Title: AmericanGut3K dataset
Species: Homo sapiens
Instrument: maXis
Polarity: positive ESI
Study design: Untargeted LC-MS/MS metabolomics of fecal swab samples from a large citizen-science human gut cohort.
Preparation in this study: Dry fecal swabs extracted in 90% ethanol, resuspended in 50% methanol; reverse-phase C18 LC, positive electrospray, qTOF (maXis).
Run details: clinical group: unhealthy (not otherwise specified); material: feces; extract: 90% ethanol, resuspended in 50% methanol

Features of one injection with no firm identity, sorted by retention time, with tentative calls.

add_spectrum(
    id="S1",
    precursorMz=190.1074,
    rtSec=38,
    msms=[(84.044, 51, "C4H6NO+"), (85.066, 71), (102.055, 292, "C4H8NO2+ (loss of C4H8O2)"), (102.093, 64), (103.048, 49), (120.065, 999, "C4H10NO3+ (loss of C4H6O)"), (121.970, 104), (128.028, 73), (143.994, 44), (144.101, 124, "C7H14NO2+ (loss of CH2O2)"), (149.951, 57), (154.084, 71), (165.982, 53), (167.954, 46), (172.097, 347, "C8H14NO3+ (loss of H2O)"), (176.023, 64), (184.120, 46), (190.107, 192, "C8H16NO4+ (precursor)")]
)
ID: Composition C8H16NO4+; not identified further. A better scan would help confirm this. Confidence 0.98.

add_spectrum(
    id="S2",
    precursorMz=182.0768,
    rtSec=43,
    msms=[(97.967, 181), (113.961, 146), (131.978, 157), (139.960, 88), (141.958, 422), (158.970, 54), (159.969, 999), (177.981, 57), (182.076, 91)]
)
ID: Reads as inorganic or metal-containing ion. Confidence 0.80.

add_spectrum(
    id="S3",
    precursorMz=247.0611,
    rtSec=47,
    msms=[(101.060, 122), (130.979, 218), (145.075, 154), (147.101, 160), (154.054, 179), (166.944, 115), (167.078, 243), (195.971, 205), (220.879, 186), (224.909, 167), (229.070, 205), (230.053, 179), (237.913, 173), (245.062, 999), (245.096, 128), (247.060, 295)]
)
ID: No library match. Formula: undetermined. Fragments with one fitting formula: 145.075 C9H9N2+.

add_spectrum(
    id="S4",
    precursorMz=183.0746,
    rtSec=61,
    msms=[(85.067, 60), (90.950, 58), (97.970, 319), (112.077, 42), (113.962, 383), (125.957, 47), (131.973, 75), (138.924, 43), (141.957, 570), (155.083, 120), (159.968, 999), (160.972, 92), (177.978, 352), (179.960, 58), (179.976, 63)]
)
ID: Reads as inorganic or metal-containing ion. Confidence 0.80.

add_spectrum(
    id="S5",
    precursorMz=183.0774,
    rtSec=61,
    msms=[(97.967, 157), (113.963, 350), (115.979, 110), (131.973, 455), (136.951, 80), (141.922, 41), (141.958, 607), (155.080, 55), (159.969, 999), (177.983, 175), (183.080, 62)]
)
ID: Reads as inorganic or metal-containing ion. Confidence 0.80.

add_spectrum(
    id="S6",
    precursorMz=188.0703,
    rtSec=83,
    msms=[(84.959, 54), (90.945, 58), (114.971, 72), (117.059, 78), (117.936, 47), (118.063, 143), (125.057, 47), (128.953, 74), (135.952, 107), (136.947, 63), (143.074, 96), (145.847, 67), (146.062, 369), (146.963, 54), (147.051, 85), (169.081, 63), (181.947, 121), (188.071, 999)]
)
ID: Ion formula probably C11H10NO2+.

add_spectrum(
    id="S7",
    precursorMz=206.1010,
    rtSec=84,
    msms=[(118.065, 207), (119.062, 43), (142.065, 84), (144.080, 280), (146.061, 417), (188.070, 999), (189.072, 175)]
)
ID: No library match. Formula: undetermined. Fragments with one fitting formula: 144.080 C10H10N+, 118.065 C8H8N+.

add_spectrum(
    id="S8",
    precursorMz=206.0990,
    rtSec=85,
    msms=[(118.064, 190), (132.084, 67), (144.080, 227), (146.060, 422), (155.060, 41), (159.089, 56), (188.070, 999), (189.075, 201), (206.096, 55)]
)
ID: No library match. Formula: undetermined. Fragments with one fitting formula: 144.080 C10H10N+, 118.064 C8H8N+.
